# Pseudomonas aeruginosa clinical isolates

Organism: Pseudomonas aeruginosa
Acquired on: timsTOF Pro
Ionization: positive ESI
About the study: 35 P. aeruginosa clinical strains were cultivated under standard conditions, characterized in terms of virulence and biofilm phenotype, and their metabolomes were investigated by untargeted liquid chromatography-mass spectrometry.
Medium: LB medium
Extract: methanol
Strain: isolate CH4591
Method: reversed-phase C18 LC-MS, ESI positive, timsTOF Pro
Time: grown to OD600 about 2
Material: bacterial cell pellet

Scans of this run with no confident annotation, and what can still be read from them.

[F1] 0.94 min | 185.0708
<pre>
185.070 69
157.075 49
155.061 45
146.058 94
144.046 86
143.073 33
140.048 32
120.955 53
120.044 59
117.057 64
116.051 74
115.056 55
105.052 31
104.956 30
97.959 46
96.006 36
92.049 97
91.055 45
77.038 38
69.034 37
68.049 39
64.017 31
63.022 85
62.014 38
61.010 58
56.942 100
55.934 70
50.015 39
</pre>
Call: The ion is C11H9N2O+. Another ion of the same compound would help confirm this. Much of the strong signal is not assigned to this ion.

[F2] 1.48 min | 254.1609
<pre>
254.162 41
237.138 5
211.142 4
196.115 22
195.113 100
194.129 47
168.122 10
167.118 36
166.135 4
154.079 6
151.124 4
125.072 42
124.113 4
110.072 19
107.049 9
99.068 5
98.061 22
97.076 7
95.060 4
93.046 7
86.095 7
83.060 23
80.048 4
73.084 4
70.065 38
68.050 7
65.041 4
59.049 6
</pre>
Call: [M+H]+ of C11H19N5O2; a weak lead is Verpacamide A, NC(N)=NCCCC1NC(=O)C2CCCN2C1=O or something close to it. Likely class: Carboxylic acids and derivatives. Estimated probability 0.50.
Ranked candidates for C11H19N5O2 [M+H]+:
Verpacamide A, NC(N)=NCCCC1NC(=O)C2CCCN2C1=O, p=0.37
something else, p=0.63
Fragment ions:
254.162 precursor
195.113 C10H15N2O2+ (CH5N3 lost)
194.129 C10H16N3O+ (CH4N2O lost)
167.118 C9H15N2O+ (C2H5N3O lost)
166.135 C9H16N3+ (C2H4N2O2 lost)
125.072 C6H9N2O+
124.113 C8H14N+
110.072 C5H8N3+
107.049 C7H7O+
98.061 C5H8NO+
97.076 C5H9N2+
95.060 C5H7N2+
93.046 C5H5N2+
83.060 C4H7N2+
70.065 C4H8N+
68.050 C4H6N+
59.049 C3H7O+

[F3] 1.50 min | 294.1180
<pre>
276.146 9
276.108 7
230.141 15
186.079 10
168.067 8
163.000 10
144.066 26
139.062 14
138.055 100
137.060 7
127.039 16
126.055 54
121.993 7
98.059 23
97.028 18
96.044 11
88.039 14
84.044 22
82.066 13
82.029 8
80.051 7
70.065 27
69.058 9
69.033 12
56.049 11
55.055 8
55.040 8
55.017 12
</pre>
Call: [M+H]+ of C11H19NO8; best candidate, uncertain: N-Acetylmuramic Acid, CC(=O)NC1C(O)OC(CO)C(O)C1OC(C)C(=O)O. Likely class: Organooxygen compounds. Estimated probability 0.56.
Ranked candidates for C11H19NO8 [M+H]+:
N-Acetylmuramic Acid, CC(=O)NC1C(O)OC(CO)C(O)C1OC(C)C(=O)O, p=0.63
something else, p=0.37
Fragment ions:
276.108 C11H18NO7+ (H2O lost)
144.066 C6H10NO3+
138.055 C7H8NO2+
137.060 C8H9O2+
127.039 C6H7O3+
126.055 C6H8NO2+
98.059 C5H8NO+
97.028 C5H5O2+
96.044 C5H6NO+
88.039 C3H6NO2+
84.044 C4H6NO+
82.066 C5H8N+
82.029 C4H4NO+
70.065 C4H8N+
56.049 C3H6N+
55.055 C4H7+
55.017 C3H3O+
